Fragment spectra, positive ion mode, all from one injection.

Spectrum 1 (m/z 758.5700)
184.016	100	C7H7NO3P+
221.076	2
281.030	39
282.046	3
299.093	3
340.994	6
355.152	7
415.043	4
429.099	22
430.097	3
445.191	2
503.107	45
504.242	6
615.397	2
660.609	2
673.635	6
698.617	4
699.542	4
700.467	3
714.841	2
740.560	12	C42H79NO7P+ loss of H2O
741.337	9
ID: Tentative composition C42H81NO8P+. Observed at 1822 s.

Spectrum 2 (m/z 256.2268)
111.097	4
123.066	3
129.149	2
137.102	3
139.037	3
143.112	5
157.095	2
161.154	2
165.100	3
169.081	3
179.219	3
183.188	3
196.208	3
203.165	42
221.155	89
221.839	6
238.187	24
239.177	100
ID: Tentative composition C15H30NO2+. Some main peaks are unassigned, so the spectrum may be mixed. Observed at 1835 s.

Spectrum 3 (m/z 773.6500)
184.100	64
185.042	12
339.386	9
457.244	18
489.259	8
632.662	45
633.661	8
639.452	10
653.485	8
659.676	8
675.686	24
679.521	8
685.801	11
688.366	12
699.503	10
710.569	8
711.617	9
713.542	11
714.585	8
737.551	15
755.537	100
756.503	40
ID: The ion is C44H90N2O6P+. This scan alone may not settle the call. Observed at 1858 s.

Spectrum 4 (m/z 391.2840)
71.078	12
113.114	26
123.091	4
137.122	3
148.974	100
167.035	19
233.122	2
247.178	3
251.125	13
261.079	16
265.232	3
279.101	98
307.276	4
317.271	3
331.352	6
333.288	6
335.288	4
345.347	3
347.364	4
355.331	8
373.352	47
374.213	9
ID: Tentative composition C24H39O4+. Some main peaks are unassigned, so the spectrum may be mixed. Observed at 1888 s.

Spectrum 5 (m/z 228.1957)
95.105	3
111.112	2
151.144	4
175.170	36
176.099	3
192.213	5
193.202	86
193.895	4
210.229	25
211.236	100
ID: Tentative composition C13H26NO2+. Some main peaks are unassigned, so the spectrum may be mixed. Observed at 1896 s.

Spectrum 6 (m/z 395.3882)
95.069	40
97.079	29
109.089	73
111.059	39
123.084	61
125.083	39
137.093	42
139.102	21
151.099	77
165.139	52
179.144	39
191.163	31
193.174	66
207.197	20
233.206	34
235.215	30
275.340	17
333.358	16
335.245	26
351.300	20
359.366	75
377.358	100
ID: The ion is C26H51O2+. This scan alone may not settle the call. Some main peaks are unassigned, so the spectrum may be mixed. Observed at 1908 s.

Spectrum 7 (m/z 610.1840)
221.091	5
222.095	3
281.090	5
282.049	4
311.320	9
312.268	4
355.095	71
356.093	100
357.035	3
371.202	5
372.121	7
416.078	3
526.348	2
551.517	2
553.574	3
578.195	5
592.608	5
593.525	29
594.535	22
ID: Reads as siloxane background ion. This scan alone may not settle the call. Observed at 1947 s.

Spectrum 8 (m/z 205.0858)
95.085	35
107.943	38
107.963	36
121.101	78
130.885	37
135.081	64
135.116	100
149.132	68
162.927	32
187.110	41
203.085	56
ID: Tentative composition C12H13O3+. This spectrum alone may not be enough to confirm it. Observed at 1964 s.

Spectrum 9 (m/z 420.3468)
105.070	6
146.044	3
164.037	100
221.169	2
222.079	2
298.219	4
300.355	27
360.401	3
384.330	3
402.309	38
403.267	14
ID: The ion is C26H46NO3+. This scan alone may not settle the call. Some main peaks are unassigned, so the spectrum may be mixed. Observed at 1988 s.

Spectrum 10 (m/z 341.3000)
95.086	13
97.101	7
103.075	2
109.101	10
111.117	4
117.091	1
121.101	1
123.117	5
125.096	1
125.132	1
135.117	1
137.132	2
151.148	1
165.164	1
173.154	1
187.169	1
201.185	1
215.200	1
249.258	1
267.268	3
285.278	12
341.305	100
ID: By mass alone: 151.148 C11H19+, 137.132 C10H17+, 135.117 C10H15+, 125.132 C9H17+, 123.117 C9H15+, 111.117 C8H15+, 109.101 C8H13+, 97.101 C7H13+, 95.086 C7H11+. Observed at 1996 s.

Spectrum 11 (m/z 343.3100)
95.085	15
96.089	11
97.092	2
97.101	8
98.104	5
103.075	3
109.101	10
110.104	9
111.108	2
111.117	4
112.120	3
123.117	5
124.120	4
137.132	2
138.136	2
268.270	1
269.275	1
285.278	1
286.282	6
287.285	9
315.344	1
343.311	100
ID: By mass alone: 137.132 C10H17+, 123.117 C9H15+, 111.117 C8H15+, 109.101 C8H13+, 97.101 C7H13+, 95.085 C7H11+. Observed at 2025 s.

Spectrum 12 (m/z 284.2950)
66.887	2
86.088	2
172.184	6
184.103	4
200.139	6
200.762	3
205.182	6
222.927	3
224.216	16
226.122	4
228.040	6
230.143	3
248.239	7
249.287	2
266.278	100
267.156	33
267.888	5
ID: Tentative composition C18H38NO+. Some main peaks are unassigned, so the spectrum may be mixed. Observed at 2028 s.

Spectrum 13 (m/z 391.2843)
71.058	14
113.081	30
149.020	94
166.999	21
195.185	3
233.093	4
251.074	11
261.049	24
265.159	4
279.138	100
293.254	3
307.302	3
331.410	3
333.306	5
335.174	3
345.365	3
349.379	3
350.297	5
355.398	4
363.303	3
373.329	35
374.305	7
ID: Tentative composition C24H39O4+. Some main peaks are unassigned, so the spectrum may be mixed. Observed at 2044 s.

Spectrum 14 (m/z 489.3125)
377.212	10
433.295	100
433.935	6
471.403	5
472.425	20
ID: The ion is C29H46O4P+. This scan alone may not settle the call. Some main peaks are unassigned, so the spectrum may be mixed. Observed at 2065 s.

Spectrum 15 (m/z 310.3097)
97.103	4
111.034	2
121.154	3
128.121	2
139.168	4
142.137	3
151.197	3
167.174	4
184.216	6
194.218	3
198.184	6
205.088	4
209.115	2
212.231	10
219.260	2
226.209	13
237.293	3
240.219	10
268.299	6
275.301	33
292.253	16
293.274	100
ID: Tentative composition C20H40NO+. Observed at 2098 s.

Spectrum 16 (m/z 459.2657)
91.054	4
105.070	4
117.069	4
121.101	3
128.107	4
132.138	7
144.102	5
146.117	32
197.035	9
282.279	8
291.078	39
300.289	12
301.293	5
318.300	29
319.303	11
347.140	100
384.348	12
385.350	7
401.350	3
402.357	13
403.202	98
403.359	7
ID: Precursor loses C4H8 to 403.202. By mass alone: 132.138 C7H18NO+. Observed at 2118 s.

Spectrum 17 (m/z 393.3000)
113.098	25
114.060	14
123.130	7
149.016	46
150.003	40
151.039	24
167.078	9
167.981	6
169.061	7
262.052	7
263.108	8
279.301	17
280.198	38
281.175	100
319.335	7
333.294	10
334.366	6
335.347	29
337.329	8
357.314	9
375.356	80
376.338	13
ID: Tentative composition C24H41O4+. Observed at 2172 s.

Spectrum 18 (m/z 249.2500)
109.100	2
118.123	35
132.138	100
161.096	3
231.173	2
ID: Unassigned. Observed at 2203 s.

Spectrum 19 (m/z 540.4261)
102.091	8	C5H12NO+
117.070	2
123.117	28	C9H15+
201.102	2
283.263	23	C18H35O2+
300.289	3
340.321	100	C21H42NO2+
366.336	5	C23H44NO2+
540.424	5	C31H58NO6+ (precursor)
ID: C31H58NO6+; most likely C31H57NO6 as [M+H]+. No structure assigned. Likely class: Fatty Acyls. Observed at 2204 s.
Structure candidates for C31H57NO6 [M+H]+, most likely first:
  CCCCCCCCCCCCCCCC(=O)OCCN1C(C)(C)CC(OC(=O)CCC(=O)O)CC1(C)C (in silico), p=0.23
  not listed, p=0.77

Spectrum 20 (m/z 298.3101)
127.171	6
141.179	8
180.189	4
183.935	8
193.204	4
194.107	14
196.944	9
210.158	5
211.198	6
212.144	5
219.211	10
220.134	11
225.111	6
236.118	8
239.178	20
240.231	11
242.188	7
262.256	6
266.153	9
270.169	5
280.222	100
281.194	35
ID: Tentative composition C19H40NO+. Some main peaks are unassigned, so the spectrum may be mixed. Observed at 2210 s.

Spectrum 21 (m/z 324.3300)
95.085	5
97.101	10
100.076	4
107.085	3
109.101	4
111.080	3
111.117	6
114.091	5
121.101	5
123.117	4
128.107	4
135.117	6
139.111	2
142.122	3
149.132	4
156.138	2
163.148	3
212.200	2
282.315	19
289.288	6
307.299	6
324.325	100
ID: By mass alone: 123.117 C9H15+, 121.101 C9H13+, 111.117 C8H15+, 109.101 C8H13+, 107.085 C8H11+, 97.101 C7H13+, 95.085 C7H11+. Observed at 2218 s.

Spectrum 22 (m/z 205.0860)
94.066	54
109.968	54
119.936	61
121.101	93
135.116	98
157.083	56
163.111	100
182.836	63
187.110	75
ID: Tentative composition C12H13O3+. This scan alone may not settle the call. Observed at 2221 s.

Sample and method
Species: Homo sapiens
Acquired on: LTQ Orbitrap Velos
Preparation in this study: MPLEx chloroform/methanol extraction of cells; lipid (organic) phase dried and analysed by reversed-phase LC-MS/MS on LTQ Orbitrap Velos, positive mode, HSS T3 column.
Study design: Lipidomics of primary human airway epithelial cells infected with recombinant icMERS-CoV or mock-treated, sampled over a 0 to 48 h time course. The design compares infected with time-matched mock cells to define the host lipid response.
Sample: extract: MPLEx chloroform/methanol, lipid phase; method: lipidomics, positive mode, LC-MS/MS, LTQ Orbitrap Velos; treatment: icMERS-CoV infection; time: 0 h; material: primary human airway epithelial cells
Dataset: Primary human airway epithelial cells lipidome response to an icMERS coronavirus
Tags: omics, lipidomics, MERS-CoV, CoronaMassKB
